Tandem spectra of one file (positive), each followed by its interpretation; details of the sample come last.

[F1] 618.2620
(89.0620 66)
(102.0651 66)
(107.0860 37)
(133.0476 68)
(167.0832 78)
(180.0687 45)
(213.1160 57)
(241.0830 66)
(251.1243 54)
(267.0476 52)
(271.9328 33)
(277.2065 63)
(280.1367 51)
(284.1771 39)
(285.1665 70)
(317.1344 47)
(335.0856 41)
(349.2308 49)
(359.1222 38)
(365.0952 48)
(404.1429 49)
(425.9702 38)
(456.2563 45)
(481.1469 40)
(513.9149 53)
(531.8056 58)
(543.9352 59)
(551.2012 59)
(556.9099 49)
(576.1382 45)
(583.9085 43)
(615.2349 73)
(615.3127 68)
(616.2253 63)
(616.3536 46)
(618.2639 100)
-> Fragments with one fitting formula: 107.0860 C8H11+, 102.0651 C3H8N3O+. No formula scored well. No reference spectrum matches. Retention 3.7 min.

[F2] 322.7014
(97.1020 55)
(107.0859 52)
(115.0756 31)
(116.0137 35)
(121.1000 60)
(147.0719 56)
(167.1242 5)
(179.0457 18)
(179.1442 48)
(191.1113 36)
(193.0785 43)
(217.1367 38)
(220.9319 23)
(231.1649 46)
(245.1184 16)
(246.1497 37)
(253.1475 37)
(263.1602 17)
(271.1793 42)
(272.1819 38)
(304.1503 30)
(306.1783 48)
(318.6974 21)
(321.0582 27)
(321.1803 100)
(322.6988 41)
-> Fragments with one fitting formula: 107.0859 C8H11+, 97.1020 C7H13+. No formula scored well. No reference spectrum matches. Retention 4.0 min.

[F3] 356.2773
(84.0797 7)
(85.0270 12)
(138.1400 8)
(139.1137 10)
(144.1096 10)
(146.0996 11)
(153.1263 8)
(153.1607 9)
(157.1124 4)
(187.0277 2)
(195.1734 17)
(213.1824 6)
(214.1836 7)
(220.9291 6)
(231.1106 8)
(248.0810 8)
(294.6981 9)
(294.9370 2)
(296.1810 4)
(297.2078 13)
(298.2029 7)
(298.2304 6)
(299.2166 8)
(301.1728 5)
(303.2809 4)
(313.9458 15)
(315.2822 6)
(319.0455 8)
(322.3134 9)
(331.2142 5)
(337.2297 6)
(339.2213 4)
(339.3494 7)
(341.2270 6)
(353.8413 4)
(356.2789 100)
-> Ion formula probably C20H38NO4+. A better scan would help confirm this. Retention 5.1 min.

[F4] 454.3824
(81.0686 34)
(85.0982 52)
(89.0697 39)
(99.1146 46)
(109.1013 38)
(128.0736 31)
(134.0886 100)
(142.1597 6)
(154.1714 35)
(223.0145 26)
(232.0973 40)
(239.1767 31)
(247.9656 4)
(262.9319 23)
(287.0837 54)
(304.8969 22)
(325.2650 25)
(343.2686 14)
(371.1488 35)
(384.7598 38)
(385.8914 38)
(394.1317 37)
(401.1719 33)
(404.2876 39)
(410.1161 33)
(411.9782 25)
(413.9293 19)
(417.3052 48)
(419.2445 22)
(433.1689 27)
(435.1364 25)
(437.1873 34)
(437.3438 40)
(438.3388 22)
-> Fragments with one fitting formula: 142.1597 C9H20N+, 109.1013 C8H13+, 89.0697 C3H9N2O+. No formula scored well. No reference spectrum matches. Retention 6.5 min.

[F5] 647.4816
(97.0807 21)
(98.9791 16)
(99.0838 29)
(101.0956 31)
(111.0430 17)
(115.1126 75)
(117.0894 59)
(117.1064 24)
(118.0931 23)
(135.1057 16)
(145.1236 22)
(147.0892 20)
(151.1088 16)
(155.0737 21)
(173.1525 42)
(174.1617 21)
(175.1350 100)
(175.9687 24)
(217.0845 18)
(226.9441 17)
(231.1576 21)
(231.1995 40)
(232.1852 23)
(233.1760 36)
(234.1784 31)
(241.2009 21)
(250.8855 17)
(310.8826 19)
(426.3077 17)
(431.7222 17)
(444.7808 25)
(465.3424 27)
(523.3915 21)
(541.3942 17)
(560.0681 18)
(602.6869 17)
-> Fragments with one fitting formula: 145.1236 C8H17O2+, 115.1126 C7H15O+. No formula scored well. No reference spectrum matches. Retention 9.6 min.

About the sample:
Sample origin: Homo sapiens
Acquired on: maXis
Study design: Skin swabs from healthy volunteers were collected weekly over 9 weeks while beauty product use was stopped, then a set of common products was applied, then normal routines resumed. The study asks how personal care products change skin chemistry and how long their ingredients persist.
Clinical group: healthy
Time: week 9
Material: skin swab, Armpit
Treatment: personal products resumed
Method: C18 positive ESI, maXis Q-TOF
Dataset: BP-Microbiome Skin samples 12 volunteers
